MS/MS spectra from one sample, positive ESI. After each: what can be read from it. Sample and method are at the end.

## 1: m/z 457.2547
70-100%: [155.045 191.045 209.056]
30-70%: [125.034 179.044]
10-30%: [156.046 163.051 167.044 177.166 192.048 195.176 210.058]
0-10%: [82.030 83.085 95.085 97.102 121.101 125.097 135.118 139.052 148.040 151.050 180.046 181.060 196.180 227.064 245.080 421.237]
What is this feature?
By mass alone: 155.045 C6H7N2O3+, 125.097 C8H13O+, 125.034 C5H5N2O2+, 121.101 C9H13+, 97.102 C7H13+, 95.085 C7H11+. Formula: undetermined. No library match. Retention 304 s.

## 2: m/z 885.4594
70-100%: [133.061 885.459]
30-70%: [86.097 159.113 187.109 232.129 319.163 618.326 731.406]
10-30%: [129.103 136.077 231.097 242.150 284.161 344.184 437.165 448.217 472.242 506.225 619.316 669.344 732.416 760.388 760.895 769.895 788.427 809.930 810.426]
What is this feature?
Neutral losses: C2H5NO2 to 810.426. By mass alone: 129.103 C6H13N2O+, 86.097 C5H12N+. Often a marker: 86.097 (leucine or isoleucine immonium); isomers are possible. Formula: undetermined. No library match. Retention 273 s.

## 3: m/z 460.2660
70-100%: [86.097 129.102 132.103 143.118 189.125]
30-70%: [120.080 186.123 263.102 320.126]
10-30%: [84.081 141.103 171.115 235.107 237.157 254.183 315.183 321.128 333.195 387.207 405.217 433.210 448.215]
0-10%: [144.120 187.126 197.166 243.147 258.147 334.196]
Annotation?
By mass alone: 141.103 C7H13N2O+, 132.103 C6H14NO2+, 120.080 C8H10N+, 86.097 C5H12N+, 84.081 C5H10N+. Often a marker: 120.080 (phenylalanine immonium), 86.097 (leucine or isoleucine immonium), 84.081 (lysine or pipecolate immonium); isomers are possible. Formula: undetermined. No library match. Retention 264 s.

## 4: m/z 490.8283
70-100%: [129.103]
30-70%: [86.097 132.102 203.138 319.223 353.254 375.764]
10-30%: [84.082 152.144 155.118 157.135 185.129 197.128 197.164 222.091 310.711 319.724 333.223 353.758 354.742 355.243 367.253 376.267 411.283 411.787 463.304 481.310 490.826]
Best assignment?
By mass alone: 157.135 C8H17N2O+, 155.118 C8H15N2O+, 152.144 C10H18N+, 129.103 C6H13N2O+, 86.097 C5H12N+, 84.082 C5H10N+. Often a marker: 86.097 (leucine or isoleucine immonium), 84.082 (lysine or pipecolate immonium); isomers are possible. Formula: undetermined. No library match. Retention 254 s.

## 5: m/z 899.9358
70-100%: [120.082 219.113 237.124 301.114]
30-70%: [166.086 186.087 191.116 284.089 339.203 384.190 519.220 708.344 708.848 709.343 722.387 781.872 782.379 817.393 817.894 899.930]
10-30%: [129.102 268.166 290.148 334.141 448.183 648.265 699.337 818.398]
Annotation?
By mass alone: 120.082 C8H10N+. Often a marker: 120.082 (phenylalanine immonium); isomers are possible. Formula: undetermined. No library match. Retention 270 s.

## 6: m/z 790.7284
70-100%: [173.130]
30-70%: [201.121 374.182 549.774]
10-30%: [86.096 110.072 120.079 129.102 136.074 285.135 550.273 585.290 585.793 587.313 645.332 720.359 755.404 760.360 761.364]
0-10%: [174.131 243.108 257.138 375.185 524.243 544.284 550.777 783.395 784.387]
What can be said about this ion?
By mass alone: 86.096 C5H12N+. Formula: undetermined. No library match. Retention 257 s.

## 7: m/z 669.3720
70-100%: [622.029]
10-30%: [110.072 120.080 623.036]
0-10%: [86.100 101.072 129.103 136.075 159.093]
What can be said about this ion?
By mass alone: 129.103 C6H13N2O+, 120.080 C8H10N+, 101.072 C4H9N2O+. Often a marker: 120.080 (phenylalanine immonium); isomers are possible. Formula: undetermined. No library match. Retention 282 s.

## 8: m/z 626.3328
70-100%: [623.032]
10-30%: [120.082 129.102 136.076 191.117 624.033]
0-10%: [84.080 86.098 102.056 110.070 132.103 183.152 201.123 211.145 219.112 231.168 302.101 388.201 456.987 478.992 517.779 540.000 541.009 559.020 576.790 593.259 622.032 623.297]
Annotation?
By mass alone: 120.082 C8H10N+, 86.098 C5H12N+. Often a marker: 120.082 (phenylalanine immonium); isomers are possible. Formula: undetermined. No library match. Retention 252 s.

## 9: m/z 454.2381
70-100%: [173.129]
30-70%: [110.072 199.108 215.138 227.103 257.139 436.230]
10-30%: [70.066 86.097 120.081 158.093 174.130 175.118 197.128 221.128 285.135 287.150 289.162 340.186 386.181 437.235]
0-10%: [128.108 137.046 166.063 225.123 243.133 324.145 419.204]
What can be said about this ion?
By mass alone: 128.108 C7H14NO+, 120.081 C8H10N+, 86.097 C5H12N+. Often a marker: 120.081 (phenylalanine immonium), 86.097 (leucine or isoleucine immonium); isomers are possible. Formula: undetermined. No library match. Retention 254 s.

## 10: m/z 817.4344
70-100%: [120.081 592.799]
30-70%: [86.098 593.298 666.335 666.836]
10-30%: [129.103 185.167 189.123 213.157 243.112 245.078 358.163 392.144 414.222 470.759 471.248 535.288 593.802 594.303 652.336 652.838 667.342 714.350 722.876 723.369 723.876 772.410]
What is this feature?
By mass alone: 129.103 C6H13N2O+, 120.081 C8H10N+, 86.098 C5H12N+. Often a marker: 120.081 (phenylalanine immonium), 86.098 (leucine or isoleucine immonium); isomers are possible. Formula: undetermined. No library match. Retention 283 s.

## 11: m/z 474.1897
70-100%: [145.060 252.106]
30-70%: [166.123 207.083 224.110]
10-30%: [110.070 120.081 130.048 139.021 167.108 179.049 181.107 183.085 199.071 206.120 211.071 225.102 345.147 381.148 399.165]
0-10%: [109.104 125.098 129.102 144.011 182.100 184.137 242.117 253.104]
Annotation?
Neutral losses: C5H7NO3 to 345.147. By mass alone: 145.060 C5H9N2O3+, 120.081 C8H10N+. Formula: undetermined. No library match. Retention 270 s.

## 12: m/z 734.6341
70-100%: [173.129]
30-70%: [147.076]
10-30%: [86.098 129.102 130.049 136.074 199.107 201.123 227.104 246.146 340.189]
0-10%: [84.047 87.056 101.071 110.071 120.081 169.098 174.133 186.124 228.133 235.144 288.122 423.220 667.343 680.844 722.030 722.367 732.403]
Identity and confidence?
By mass alone: 147.076 C5H11N2O3+, 120.081 C8H10N+, 110.071 C5H8N3+, 101.071 C4H9N2O+, 87.056 C3H7N2O+, 86.098 C5H12N+. Formula: undetermined. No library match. Retention 272 s.

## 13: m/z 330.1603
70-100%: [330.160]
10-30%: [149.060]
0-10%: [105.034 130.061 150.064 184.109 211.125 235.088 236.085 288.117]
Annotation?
Candidate ion formulas, none certain: C18H21FN3O2+ 0.09. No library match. Retention 262 s.

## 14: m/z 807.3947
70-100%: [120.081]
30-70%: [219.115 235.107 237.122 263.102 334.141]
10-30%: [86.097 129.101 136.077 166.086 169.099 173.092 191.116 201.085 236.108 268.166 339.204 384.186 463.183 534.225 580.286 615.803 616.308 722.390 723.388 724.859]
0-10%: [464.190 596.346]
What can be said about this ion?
By mass alone: 120.081 C8H10N+, 86.097 C5H12N+. Often a marker: 120.081 (phenylalanine immonium); isomers are possible. Formula: undetermined. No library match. Retention 277 s.

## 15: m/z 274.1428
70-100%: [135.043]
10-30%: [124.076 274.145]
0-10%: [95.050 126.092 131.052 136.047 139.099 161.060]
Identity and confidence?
[M+H]+ of C16H19NO3, probably Piperamide-C5:1, O=C(C=CCCc1ccc2c(c1)OCO2)N1CCCC1. Likely class: Benzodioxoles. Retention 331 s.
Peak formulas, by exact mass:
- 124.076 = C7H10NO+ loss of C9H10O2
- 135.043 = C8H7O2+ methylenedioxybenzyl or methoxybenzoyl
- 274.145 = precursor
Candidates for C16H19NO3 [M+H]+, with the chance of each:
- Piperamide-C5:1, O=C(C=CCCc1ccc2c(c1)OCO2)N1CCCC1: 71%
- other: 29%

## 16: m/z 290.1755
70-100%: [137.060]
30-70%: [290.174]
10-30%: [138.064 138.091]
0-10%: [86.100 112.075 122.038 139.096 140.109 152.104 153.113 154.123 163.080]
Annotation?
Candidate ion formulas, none certain: C17H24NO3+ 0.30. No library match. Retention 311 s.

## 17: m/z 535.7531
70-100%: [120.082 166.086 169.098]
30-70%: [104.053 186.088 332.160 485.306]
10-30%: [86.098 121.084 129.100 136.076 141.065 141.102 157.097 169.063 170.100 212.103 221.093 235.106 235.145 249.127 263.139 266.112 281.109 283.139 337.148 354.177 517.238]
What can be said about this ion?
By mass alone: 120.082 C8H10N+, 86.098 C5H12N+. Often a marker: 120.082 (phenylalanine immonium), 86.098 (leucine or isoleucine immonium); isomers are possible. Formula: undetermined. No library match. Retention 254 s.

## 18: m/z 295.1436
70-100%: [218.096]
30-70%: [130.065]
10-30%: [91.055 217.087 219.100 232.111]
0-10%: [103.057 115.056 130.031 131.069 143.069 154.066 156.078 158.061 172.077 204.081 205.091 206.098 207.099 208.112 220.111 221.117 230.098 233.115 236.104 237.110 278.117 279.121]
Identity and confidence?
Ion formula probably C18H19N2O2+. Retention 257 s.
Peak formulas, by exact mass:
- 91.055 = C7H7+
- 130.065 = C9H8N+ loss of C9H11NO2
- 206.098 = C15H12N+ loss of C3H7NO2
- 218.096 = C16H12N+ loss of C2H7NO2
- 278.117 = C18H16NO2+ loss of NH3

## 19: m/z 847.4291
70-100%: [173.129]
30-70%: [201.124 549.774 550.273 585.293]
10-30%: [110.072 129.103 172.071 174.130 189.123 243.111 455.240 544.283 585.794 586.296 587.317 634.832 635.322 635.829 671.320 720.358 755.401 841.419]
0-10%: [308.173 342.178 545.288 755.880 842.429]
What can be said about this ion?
By mass alone: 129.103 C6H13N2O+. Formula: undetermined. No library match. Retention 265 s.

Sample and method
Source given for the study: food metagenome
Acquired on: maXis
Preparation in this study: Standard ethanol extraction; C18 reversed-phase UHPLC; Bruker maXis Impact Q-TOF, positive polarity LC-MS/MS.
Study design: Global FoodOmics survey of metabolites in many fruits and vegetables, extracted with ethanol. Each run is a different food item, with no experimental treatment groups, plus blanks and a standard mix.
Material: mushroom
Extract: ethanol
Treatment: cooked
Method: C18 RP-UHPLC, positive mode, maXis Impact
Dataset: GFOP - Food - Plate12 fruit vegetable
Keywords: Global FoodOmics, food, fruit, vegetable, GFOP, metabolome
MassIVE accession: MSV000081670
